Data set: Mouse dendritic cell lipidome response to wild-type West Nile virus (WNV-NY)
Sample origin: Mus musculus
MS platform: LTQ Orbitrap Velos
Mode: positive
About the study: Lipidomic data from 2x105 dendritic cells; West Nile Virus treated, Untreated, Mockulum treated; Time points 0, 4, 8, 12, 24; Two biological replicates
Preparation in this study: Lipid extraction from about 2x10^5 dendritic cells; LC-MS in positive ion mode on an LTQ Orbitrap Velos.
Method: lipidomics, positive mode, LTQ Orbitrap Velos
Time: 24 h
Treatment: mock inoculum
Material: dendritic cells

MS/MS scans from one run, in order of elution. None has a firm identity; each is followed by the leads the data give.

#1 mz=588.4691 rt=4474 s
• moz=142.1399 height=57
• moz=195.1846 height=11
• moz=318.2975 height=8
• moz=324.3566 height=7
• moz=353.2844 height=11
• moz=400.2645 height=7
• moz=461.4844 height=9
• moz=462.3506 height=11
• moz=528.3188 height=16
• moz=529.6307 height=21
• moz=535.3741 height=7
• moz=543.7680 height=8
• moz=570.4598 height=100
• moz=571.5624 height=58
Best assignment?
Best ion formula, uncertain: C36H62NO5+. This scan alone may not settle the call.

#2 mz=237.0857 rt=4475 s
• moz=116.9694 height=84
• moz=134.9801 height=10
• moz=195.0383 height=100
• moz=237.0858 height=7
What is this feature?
Probably not a sample metabolite as such: calcium adduct ion, CaC8H21O3S+. Confidence 0.93.

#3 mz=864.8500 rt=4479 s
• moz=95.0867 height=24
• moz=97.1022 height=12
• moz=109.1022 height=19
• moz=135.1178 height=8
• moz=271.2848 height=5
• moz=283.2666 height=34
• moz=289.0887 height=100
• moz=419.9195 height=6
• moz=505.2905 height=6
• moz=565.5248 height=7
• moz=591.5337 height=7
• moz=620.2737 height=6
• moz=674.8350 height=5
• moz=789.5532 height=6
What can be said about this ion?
Best ion formula, uncertain: C55H110NO5+. This scan alone may not settle the call.

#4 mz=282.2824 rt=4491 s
• moz=95.0867 height=8 annotation=C7H11+ (loss of C11H25NO)
• moz=97.1024 height=14 annotation=C7H13+ (loss of C11H23NO)
• moz=100.0769 height=6 annotation=C5H10NO+ (loss of C13H26)
• moz=109.1025 height=7 annotation=C8H13+ (loss of C10H23NO)
• moz=111.1182 height=10 annotation=C8H15+ (loss of C10H21NO)
• moz=114.0927 height=11 annotation=C6H12NO+ (loss of C12H24)
• moz=121.1026 height=6 annotation=C9H13+ (loss of C9H23NO)
• moz=128.1085 height=9 annotation=C7H14NO+ (loss of C11H22)
• moz=135.1183 height=10 annotation=C10H15+ (loss of C8H21NO)
• moz=142.1243 height=6 annotation=C8H16NO+ (loss of C10H20)
• moz=149.1342 height=8 annotation=C11H17+ (loss of C7H19NO)
• moz=247.2449 height=30 annotation=C18H31+ (loss of H2O + NH3)
• moz=265.2558 height=27 annotation=C18H33O+ (loss of NH3)
• moz=282.2825 height=100 annotation=precursor
Best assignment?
A weak lead: FA 18:1 amide, C18H35NO, [M+H]+. Confidence 0.50.

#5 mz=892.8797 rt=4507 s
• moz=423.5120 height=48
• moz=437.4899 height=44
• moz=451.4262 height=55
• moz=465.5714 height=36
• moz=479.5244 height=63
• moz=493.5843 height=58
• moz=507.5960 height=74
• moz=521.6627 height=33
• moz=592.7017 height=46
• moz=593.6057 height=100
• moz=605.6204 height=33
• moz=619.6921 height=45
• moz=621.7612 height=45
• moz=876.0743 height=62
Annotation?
Best ion formula, uncertain: C57H114NO5+. This scan alone may not settle the call.

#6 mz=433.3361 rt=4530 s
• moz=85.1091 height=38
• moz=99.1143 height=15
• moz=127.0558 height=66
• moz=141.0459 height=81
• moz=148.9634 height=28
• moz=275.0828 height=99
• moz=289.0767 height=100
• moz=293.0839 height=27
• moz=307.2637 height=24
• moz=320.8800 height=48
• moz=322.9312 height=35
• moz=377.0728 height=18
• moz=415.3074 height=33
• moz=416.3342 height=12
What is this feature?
Fragments with one fitting formula: 141.0459 C9H5N2+, 127.0558 C10H7+. No formula scored well. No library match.

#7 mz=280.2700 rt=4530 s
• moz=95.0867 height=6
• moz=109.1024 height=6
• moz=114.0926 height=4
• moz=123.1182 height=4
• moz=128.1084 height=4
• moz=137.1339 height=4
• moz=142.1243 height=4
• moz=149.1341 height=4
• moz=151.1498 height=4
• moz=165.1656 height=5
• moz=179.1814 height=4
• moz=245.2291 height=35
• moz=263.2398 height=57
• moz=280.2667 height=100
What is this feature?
No formula scored well. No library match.

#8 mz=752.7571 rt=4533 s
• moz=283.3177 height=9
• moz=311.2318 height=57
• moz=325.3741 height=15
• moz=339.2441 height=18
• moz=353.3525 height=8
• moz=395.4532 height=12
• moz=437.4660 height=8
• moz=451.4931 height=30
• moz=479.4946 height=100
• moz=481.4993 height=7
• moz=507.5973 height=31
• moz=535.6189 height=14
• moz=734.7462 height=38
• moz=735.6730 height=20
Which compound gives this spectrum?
Best ion formula, uncertain: C48H98NO4+. This scan alone may not settle the call.

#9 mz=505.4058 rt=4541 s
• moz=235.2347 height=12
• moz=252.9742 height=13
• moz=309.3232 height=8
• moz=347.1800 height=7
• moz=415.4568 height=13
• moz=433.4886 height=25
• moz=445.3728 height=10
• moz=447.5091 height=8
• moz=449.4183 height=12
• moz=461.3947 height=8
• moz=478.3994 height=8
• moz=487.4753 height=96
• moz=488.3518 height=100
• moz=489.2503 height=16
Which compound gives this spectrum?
Best ion formula, uncertain: C30H53N2O4+. This scan alone may not settle the call. Much of the strong signal is not assigned to this ion.

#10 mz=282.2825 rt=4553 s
• moz=95.0866 height=9 annotation=C7H11+ (loss of C11H25NO)
• moz=97.1023 height=15 annotation=C7H13+ (loss of C11H23NO)
• moz=100.0769 height=6 annotation=C5H10NO+ (loss of C13H26)
• moz=109.1024 height=6 annotation=C8H13+ (loss of C10H23NO)
• moz=111.1181 height=9 annotation=C8H15+ (loss of C10H21NO)
• moz=114.0926 height=11 annotation=C6H12NO+ (loss of C12H24)
• moz=121.1025 height=6 annotation=C9H13+ (loss of C9H23NO)
• moz=128.1084 height=9 annotation=C7H14NO+ (loss of C11H22)
• moz=135.1183 height=9 annotation=C10H15+ (loss of C8H21NO)
• moz=142.1241 height=6 annotation=C8H16NO+ (loss of C10H20)
• moz=149.1342 height=9 annotation=C11H17+ (loss of C7H19NO)
• moz=247.2447 height=29 annotation=C18H31+ (loss of H2O + NH3)
• moz=265.2558 height=27 annotation=C18H33O+ (loss of NH3)
• moz=282.2824 height=100 annotation=precursor
What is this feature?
A weak lead: FA 18:1 amide, C18H35NO, [M+H]+. Confidence 0.50.

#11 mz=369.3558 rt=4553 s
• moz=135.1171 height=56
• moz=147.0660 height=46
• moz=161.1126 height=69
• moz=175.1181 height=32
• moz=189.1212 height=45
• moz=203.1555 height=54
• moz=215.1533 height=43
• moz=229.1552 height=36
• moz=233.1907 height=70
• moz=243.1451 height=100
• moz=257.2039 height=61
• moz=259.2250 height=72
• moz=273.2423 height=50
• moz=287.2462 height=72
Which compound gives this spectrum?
Composition C27H45+; not identified further. This scan alone may not settle the call. Much of the strong signal is not assigned to this ion.

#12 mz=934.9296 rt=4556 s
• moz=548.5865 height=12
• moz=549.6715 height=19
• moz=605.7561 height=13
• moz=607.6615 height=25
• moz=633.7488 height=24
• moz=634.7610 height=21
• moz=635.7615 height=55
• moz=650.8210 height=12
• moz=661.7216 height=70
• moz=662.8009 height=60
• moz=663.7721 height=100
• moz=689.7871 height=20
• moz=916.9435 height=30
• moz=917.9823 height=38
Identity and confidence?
Best ion formula, uncertain: C60H120NO5+. This scan alone may not settle the call.

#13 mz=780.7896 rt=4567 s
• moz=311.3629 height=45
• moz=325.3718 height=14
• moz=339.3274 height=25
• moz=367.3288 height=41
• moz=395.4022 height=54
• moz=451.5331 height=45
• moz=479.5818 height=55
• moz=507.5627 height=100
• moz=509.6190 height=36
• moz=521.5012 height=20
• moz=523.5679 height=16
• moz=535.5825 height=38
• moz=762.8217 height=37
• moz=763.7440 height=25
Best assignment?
Best ion formula, uncertain: C50H102NO4+. This scan alone may not settle the call.

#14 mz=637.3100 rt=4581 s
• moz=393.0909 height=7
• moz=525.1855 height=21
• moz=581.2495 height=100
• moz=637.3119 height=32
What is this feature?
Mass differences fit C4H8 to 581.2495. Tentative formulas, best first: C29H49O15+, score 0.41. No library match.

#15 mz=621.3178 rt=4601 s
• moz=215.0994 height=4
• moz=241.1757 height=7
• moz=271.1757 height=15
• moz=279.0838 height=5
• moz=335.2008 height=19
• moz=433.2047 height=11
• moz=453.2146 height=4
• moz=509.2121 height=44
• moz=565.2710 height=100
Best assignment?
Composition C33H51O7P2+; not identified further. This scan alone may not settle the call. Much of the strong signal is not assigned to this ion.

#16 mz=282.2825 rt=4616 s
• moz=95.0866 height=8 annotation=C7H11+ (loss of C11H25NO)
• moz=97.1023 height=15 annotation=C7H13+ (loss of C11H23NO)
• moz=100.0768 height=7 annotation=C5H10NO+ (loss of C13H26)
• moz=109.1024 height=8 annotation=C8H13+ (loss of C10H23NO)
• moz=111.1181 height=11 annotation=C8H15+ (loss of C10H21NO)
• moz=114.0926 height=12 annotation=C6H12NO+ (loss of C12H24)
• moz=121.1025 height=7 annotation=C9H13+ (loss of C9H23NO)
• moz=128.1084 height=8 annotation=C7H14NO+ (loss of C11H22)
• moz=135.1183 height=10 annotation=C10H15+ (loss of C8H21NO)
• moz=142.1241 height=6 annotation=C8H16NO+ (loss of C10H20)
• moz=149.1341 height=9 annotation=C11H17+ (loss of C7H19NO)
• moz=247.2447 height=30 annotation=C18H31+ (loss of H2O + NH3)
• moz=265.2556 height=28 annotation=C18H33O+ (loss of NH3)
• moz=282.2823 height=100 annotation=precursor
What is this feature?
A weak lead: FA 18:1 amide, C18H35NO, [M+H]+. Confidence 0.50.

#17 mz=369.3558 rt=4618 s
• moz=95.0868 height=15 annotation=C7H11+
• moz=109.1026 height=20 annotation=C8H13+
• moz=121.1027 height=9 annotation=C9H13+
• moz=123.1183 height=11 annotation=C9H15+
• moz=135.1185 height=23 annotation=C10H15+
• moz=147.1187 height=32 annotation=C11H15+
• moz=149.1343 height=13 annotation=C11H17+
• moz=161.1345 height=29 annotation=C12H17+
• moz=175.1502 height=13 annotation=C13H19+ (loss of C14H26)
• moz=189.1660 height=8 annotation=C14H21+ (loss of C13H24)
• moz=215.1819 height=12 annotation=C16H23+ (loss of C11H22)
• moz=243.2137 height=11 annotation=C18H27+ (loss of C9H18)
• moz=259.2451 height=11 annotation=C19H31+ (loss of C8H14)
• moz=369.3560 height=100 annotation=precursor
Annotation?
Tentatively 5beta-cholestane-3alpha,7alpha-diol, CC(C)CCCC(C)C1CCC2C3C(O)CC4CC(O)CCC4(C)C3CCC12C or a related isomer (C27H48O2, [M+H-2H2O]+). Likely class: Steroids and steroid derivatives. Confidence 0.51.
Candidates for C27H48O2 [M+H-2H2O]+, with the chance of each: 5-beta-cholestan-3-beta,6-beta-diol, CC(C)CCCC(C)C1CCC2C3CC(O)C4CC(O)CCC4(C)C3CCC12C: 0.13; CC(C)CCCC(C)C1CCC2C3CCC4CC(O)CC(O)C4(C)C3CCC12C: 0.06; 5beta-cholestane-3alpha,7alpha-diol, CC(C)CCCC(C)C1CCC2C3C(O)CC4CC(O)CCC4(C)C3CCC12C: 0.05; 5alpha-Hydroxycholesterol, CC(C)CCCC(C)C1CCC2C3CCC4(O)CC(O)CCC4(C)C3CCC12C: 0.05; something else: 0.71

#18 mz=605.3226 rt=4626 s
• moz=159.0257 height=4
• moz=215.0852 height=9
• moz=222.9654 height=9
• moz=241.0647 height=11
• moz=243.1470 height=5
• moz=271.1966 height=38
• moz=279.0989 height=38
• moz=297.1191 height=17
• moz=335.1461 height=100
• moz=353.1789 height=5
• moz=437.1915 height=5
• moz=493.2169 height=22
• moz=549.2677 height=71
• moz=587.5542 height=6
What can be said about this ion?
Composition C33H51O6P2+; not identified further. This scan alone may not settle the call.

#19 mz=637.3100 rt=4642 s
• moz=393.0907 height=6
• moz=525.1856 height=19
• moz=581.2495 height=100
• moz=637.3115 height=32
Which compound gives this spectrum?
Mass differences fit C4H8 to 581.2495. Tentative formulas, best first: C33H49O10S+, score 0.59. If right, neutral C33H48O10S, [M+H]+. If C33H49O10S+: main product ions: 581.2495 C29H41O10S+, 525.1856 C25H33O10S+, 393.0907 C15H21O10S+. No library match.

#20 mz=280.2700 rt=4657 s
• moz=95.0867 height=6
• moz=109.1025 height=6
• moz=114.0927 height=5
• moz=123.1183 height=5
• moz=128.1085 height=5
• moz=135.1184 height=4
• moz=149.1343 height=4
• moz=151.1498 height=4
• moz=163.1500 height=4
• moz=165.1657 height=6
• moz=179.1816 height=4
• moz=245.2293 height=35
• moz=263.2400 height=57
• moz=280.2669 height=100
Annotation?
No formula scored well. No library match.

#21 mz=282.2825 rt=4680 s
• moz=95.0867 height=8 annotation=C7H11+ (loss of C11H25NO)
• moz=97.1024 height=14 annotation=C7H13+ (loss of C11H23NO)
• moz=100.0769 height=7 annotation=C5H10NO+ (loss of C13H26)
• moz=109.1025 height=8 annotation=C8H13+ (loss of C10H23NO)
• moz=111.1182 height=10 annotation=C8H15+ (loss of C10H21NO)
• moz=114.0927 height=11 annotation=C6H12NO+ (loss of C12H24)
• moz=121.1026 height=7 annotation=C9H13+ (loss of C9H23NO)
• moz=128.1085 height=9 annotation=C7H14NO+ (loss of C11H22)
• moz=135.1184 height=11 annotation=C10H15+ (loss of C8H21NO)
• moz=142.1243 height=6 annotation=C8H16NO+ (loss of C10H20)
• moz=149.1342 height=9 annotation=C11H17+ (loss of C7H19NO)
• moz=247.2449 height=29 annotation=C18H31+ (loss of H2O + NH3)
• moz=265.2559 height=28 annotation=C18H33O+ (loss of NH3)
• moz=282.2826 height=100 annotation=precursor
Identity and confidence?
A weak lead: FA 18:1 amide, C18H35NO, [M+H]+. Confidence 0.53.

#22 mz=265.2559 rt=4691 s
• moz=95.0867 height=16 annotation=C7H11+ (loss of C11H22O)
• moz=97.0659 height=7 annotation=C6H9O+ (loss of C12H24)
• moz=97.1023 height=18 annotation=C7H13+ (loss of C11H20O)
• moz=107.0868 height=5 annotation=C8H11+ (loss of C10H22O)
• moz=109.1024 height=13 annotation=C8H13+ (loss of C10H20O)
• moz=111.0816 height=7 annotation=C7H11O+ (loss of C11H22)
• moz=111.1181 height=11 annotation=C8H15+ (loss of C10H18O)
• moz=121.1025 height=9 annotation=C9H13+ (loss of C9H20O)
• moz=123.1181 height=8 annotation=C9H15+ (loss of C9H18O)
• moz=135.1183 height=10 annotation=C10H15+ (loss of C8H18O)
• moz=149.1341 height=9 annotation=C11H17+ (loss of C7H16O)
• moz=163.1499 height=5 annotation=C12H19+ (loss of C6H14O)
• moz=247.2447 height=18 annotation=C18H31+ (loss of H2O)
• moz=265.2554 height=100 annotation=precursor
What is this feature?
Composition C18H33O+; not identified further. Likely class: Fatty Acyls. Confidence 1.00.

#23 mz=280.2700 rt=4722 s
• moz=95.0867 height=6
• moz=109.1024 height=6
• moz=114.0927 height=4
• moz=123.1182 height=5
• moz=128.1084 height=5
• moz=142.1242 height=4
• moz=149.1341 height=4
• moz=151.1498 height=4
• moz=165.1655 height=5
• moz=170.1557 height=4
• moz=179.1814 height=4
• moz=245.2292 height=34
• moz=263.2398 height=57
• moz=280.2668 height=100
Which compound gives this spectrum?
No formula scored well. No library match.

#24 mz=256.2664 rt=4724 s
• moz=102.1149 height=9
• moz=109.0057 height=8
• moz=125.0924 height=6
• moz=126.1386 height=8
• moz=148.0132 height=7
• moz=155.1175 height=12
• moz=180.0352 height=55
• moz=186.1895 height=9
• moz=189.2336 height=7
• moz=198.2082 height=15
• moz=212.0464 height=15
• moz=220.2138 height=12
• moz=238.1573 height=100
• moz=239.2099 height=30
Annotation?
Best ion formula, uncertain: C16H34NO+. This scan alone may not settle the call. Much of the strong signal is not assigned to this ion.

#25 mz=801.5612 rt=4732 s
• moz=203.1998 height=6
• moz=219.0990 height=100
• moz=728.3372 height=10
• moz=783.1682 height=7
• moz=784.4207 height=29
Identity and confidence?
Best ion formula, uncertain: C48H73N4O6+. This scan alone may not settle the call.

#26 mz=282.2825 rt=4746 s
• moz=95.0866 height=9 annotation=C7H11+ (loss of C11H25NO)
• moz=97.1023 height=15 annotation=C7H13+ (loss of C11H23NO)
• moz=100.0769 height=7 annotation=C5H10NO+ (loss of C13H26)
• moz=109.1024 height=7 annotation=C8H13+ (loss of C10H23NO)
• moz=111.1181 height=10 annotation=C8H15+ (loss of C10H21NO)
• moz=114.0926 height=12 annotation=C6H12NO+ (loss of C12H24)
• moz=121.1026 height=7 annotation=C9H13+ (loss of C9H23NO)
• moz=128.1083 height=10 annotation=C7H14NO+ (loss of C11H22)
• moz=135.1183 height=10 annotation=C10H15+ (loss of C8H21NO)
• moz=142.1241 height=7 annotation=C8H16NO+ (loss of C10H20)
• moz=149.1341 height=9 annotation=C11H17+ (loss of C7H19NO)
• moz=247.2447 height=30 annotation=C18H31+ (loss of H2O + NH3)
• moz=265.2556 height=29 annotation=C18H33O+ (loss of NH3)
• moz=282.2823 height=100 annotation=precursor
Best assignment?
A weak lead: FA 18:1 amide, C18H35NO, [M+H]+. Confidence 0.53.

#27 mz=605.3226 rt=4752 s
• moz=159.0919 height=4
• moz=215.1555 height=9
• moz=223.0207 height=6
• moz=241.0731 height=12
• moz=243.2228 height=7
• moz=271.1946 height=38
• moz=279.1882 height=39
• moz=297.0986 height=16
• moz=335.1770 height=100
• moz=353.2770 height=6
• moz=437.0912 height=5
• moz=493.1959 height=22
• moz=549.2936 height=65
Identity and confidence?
Composition C33H51O6P2+; not identified further. This scan alone may not settle the call.

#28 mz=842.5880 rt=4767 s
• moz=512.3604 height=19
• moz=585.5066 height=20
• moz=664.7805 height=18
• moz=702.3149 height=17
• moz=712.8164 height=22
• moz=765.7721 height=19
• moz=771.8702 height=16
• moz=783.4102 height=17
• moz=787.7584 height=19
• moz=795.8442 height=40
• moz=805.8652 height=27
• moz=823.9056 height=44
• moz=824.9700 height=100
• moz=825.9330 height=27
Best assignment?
Best ion formula, uncertain: C50H76N5O6+. This ion alone may not settle the call.

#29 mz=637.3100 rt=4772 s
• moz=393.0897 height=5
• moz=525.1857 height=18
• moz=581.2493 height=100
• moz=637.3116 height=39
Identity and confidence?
Mass differences fit C4H8 to 581.2493. Tentative formulas, best first: C33H49O10S+, score 0.59. If right, neutral C33H48O10S, [M+H]+. If C33H49O10S+: fragment formulas: 581.2493 C29H41O10S+, 525.1857 C25H33O10S+, 393.0897 C15H21O10S+. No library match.
